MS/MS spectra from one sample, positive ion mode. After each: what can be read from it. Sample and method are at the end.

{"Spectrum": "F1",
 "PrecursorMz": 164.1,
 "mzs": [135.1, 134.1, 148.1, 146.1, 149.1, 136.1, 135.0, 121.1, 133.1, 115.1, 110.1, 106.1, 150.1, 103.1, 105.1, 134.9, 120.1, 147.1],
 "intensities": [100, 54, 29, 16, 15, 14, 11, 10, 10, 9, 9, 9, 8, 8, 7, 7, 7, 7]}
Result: Tentative composition C11H18N+. A better scan would help confirm this. tR 608 s.

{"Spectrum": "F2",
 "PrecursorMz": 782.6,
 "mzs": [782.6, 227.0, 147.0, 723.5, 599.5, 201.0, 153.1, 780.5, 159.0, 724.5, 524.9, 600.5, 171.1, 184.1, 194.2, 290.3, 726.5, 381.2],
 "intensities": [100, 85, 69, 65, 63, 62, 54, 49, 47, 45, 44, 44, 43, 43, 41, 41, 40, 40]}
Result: Tentative composition C44H81NO8P+. A better scan would help confirm this. tR 580 s.

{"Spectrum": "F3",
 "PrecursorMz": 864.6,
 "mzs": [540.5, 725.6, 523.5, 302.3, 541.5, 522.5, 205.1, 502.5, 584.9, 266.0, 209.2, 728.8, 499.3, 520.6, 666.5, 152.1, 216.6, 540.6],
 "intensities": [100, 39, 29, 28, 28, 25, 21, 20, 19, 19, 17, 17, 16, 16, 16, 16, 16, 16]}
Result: Tentative composition C46H90NO13+. A better scan would help confirm this. tR 579 s.

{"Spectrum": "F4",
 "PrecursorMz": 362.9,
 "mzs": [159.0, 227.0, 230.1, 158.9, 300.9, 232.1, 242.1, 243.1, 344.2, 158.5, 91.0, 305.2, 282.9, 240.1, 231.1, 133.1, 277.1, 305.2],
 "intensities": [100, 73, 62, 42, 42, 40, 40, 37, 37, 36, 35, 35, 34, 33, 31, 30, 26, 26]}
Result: Likely salt cluster ion: C5H5O10Na6+. A better scan would help confirm this. tR 599 s.

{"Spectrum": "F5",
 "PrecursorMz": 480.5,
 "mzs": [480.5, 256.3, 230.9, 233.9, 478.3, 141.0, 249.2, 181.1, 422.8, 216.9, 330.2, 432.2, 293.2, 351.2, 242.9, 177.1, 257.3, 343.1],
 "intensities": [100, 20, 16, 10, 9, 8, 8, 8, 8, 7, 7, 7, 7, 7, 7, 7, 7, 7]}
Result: Tentative composition C32H66NO+. A better scan would help confirm this. tR 581 s.

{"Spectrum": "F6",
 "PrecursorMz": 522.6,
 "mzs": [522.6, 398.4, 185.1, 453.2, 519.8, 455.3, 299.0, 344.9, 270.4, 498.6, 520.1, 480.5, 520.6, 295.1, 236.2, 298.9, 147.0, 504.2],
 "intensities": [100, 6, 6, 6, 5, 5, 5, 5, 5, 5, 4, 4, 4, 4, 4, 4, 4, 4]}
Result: Tentative composition C36H76N+. A better scan would help confirm this. tR 577 s.

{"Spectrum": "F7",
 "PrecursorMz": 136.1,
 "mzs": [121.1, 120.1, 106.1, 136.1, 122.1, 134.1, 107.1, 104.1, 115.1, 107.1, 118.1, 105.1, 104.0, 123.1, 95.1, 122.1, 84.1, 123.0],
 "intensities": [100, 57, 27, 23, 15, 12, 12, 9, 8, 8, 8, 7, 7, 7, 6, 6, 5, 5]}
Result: Ion formula C9H14N+; adduct and structure open. A better scan would help confirm this. tR 576 s.

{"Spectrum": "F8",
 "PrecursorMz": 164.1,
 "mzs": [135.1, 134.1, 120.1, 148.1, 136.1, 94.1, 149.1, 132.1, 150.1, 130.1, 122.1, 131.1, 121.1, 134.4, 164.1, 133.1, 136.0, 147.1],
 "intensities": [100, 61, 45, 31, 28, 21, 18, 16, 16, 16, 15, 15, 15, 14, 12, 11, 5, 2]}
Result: Ion formula C11H18N+; adduct and structure open. A better scan would help confirm this. tR 576 s.

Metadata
Organism: Homo sapiens
Instrument: maXis
Preparation in this study: Mucus samples analysed by UPLC-MS/MS on a maXis QTOF instrument.
Material: sinus mucus
Project: CF sinusitis samples
